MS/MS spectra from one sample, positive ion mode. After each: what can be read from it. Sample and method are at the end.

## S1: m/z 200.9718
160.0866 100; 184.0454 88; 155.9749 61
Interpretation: Reads as inorganic or metal-containing ion. This scan alone may not settle the call. Eluted at 11.8 min.

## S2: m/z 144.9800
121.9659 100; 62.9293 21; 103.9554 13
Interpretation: Reads as inorganic or metal-containing ion. This scan alone may not settle the call. Eluted at 11.8 min.

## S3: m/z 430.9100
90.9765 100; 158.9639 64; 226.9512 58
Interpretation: Reads as inorganic or metal-containing ion. Eluted at 11.8 min.

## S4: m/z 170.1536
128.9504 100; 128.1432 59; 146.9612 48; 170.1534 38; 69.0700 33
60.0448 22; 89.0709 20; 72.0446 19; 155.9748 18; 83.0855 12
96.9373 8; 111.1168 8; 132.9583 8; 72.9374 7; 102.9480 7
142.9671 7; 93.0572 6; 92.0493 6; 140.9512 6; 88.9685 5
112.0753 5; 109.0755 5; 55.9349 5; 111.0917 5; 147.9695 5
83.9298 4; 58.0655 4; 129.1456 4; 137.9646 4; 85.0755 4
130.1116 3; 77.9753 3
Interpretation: Best ion formula, uncertain: C10H20NO+. Eluted at 11.8 min.

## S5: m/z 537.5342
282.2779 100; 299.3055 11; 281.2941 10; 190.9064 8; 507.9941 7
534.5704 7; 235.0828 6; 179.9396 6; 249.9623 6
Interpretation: Likely N-[2-(hexadecanoylamino)ethyl]hexadecanamide, CCCCCCCCCCCCCCCC(=O)NCCNC(=O)CCCCCCCCCCCCCCC or a close isomer (C34H68N2O2, [M+H]+). Eluted at 11.6 min.
Ranked candidates for C34H68N2O2 [M+H]+: N-[2-(hexadecanoylamino)ethyl]hexadecanamide, CCCCCCCCCCCCCCCC(=O)NCCNC(=O)CCCCCCCCCCCCCCC, p=70% | 2-hexyl-N-[2-(2-hexyldecanoylamino)ethyl]decanamide, CCCCCCCCC(CCCCCC)C(=O)NCCNC(=O)C(CCCCCC)CCCCCCCC, p=4% | none of these, p=26%
Peaks: 281.2941 C18H37N2+ | 282.2779 C18H36NO+ | 299.3055 C18H39N2O+

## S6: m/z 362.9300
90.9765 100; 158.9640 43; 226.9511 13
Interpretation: Likely salt cluster ion: C2H9O10SNa6+. Eluted at 11.8 min.

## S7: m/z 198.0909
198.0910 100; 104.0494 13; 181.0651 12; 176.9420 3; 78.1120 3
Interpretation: Likely formula C13H11NO ([M+H]+, ion C13H12NO+). Eluted at 11.7 min.
Ranked candidates for C13H11NO [M+H]+: phenyl benzenecarboximidate, N=C(Oc1ccccc1)c1ccccc1, p=6% | spiro[1H-pyridine-2,2'-chromene], C1=CNC2(C=C1)C=Cc1ccccc1O2, p=5% | 2-phenylbenzamide, NC(=O)c1ccccc1-c1ccccc1, p=4% | none of these, p=85%
Peaks: 104.0494 C7H6N+ (C6H6O lost) | 181.0651 C13H9O+ (NH3 lost) | 198.0910 C13H12NO+ precursor

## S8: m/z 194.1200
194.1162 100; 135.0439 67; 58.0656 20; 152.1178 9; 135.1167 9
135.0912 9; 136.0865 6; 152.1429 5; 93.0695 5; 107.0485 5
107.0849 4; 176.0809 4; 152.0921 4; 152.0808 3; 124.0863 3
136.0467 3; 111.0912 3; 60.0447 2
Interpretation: Best ion formula, uncertain: C11H16NO2+. Eluted at 11.8 min.
Peaks: 58.0656 C3H8N+ | 93.0695 C7H9+ | 107.0485 C7H7O+ (C4H9NO lost) | 107.0849 C8H11+ (C3H5NO2 lost) | 135.0439 C8H7O2+ (C3H9N lost) | 135.1167 C10H15+ (CHNO2 lost) | 194.1162 C11H16NO2+ precursor

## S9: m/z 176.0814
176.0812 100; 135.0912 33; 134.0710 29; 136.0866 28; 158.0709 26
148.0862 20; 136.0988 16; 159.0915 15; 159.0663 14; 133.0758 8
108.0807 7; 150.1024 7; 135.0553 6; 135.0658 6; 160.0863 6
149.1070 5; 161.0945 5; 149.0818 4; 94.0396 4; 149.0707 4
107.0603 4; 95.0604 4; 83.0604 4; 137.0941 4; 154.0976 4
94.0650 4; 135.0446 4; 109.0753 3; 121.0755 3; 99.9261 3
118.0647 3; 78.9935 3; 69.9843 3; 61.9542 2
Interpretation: Ion formula C9H10N3O+; adduct and structure open. Eluted at 11.8 min.
Peaks: 83.0604 C4H7N2+ (C5H3NO lost) | 94.0396 C4H4N3+ (C5H6O lost) | 94.0650 C6H8N+ (C3H2N2O lost) | 95.0604 C5H7N2+ (C4H3NO lost) | 107.0603 C6H7N2+ (C3H3NO lost) | 108.0807 C7H10N+ (C2N2O lost) | 109.0753 C6H9N2+ (C3HNO lost) | 118.0647 C8H8N+ (CH2N2O lost) | 121.0755 C7H9N2+ (C2HNO lost) | 133.0758 C8H9N2+ (HNCO lost) | 134.0710 C7H8N3+ (C2H2O lost) | 135.0553 C7H7N2O+ (C2H3N lost) | 148.0862 C8H10N3+ (CO lost) | 149.0707 C8H9N2O+ (HCN lost) | 158.0709 C9H8N3+ (H2O lost) | 176.0812 C9H10N3O+ precursor

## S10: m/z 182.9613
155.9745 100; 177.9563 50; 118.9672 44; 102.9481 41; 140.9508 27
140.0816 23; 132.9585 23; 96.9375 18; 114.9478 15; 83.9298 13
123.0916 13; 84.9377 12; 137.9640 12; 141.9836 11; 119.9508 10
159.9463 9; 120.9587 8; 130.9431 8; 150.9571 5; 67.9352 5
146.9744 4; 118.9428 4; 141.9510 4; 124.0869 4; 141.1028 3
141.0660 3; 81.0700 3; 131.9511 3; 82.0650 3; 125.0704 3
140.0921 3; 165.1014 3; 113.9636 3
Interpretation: Reads as inorganic or metal-containing ion. Eluted at 11.8 min.

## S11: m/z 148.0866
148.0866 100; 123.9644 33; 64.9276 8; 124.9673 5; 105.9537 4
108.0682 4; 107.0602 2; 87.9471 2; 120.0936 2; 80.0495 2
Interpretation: Ion formula C8H10N3+; adduct and structure open. This scan alone may not settle the call. Eluted at 11.7 min.

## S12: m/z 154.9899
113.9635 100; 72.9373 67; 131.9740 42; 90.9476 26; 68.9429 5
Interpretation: Reads as inorganic or metal-containing ion. Eluted at 11.8 min.

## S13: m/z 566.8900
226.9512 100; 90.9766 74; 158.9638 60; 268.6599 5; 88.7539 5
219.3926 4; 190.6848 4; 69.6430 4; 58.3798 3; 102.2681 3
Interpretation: Reads as inorganic or metal-containing ion. Eluted at 11.8 min.

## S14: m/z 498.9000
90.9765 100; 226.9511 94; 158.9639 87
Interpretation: Likely salt cluster ion: C7H3O10F6Na6+. Eluted at 11.8 min.

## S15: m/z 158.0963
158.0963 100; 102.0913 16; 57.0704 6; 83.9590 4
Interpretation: Reads as inorganic or metal-containing ion. This scan alone may not settle the call. Eluted at 11.7 min.

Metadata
Species: Mus musculus
Instrument: Q Exactive
Study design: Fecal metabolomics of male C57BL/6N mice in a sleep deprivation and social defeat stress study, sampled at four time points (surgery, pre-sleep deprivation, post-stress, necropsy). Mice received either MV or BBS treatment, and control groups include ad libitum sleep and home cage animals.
Latitude and longitude as deposited: 42.06 N, 87.67 W
Sleep: ad libitum
Time: pre sleep deprivation
Material: stool
Extract: methanol-water (1:1)
Method: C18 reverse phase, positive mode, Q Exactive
Treatment: MV
Strain: C57BL/6N
Dataset: ONR Primary - Stool
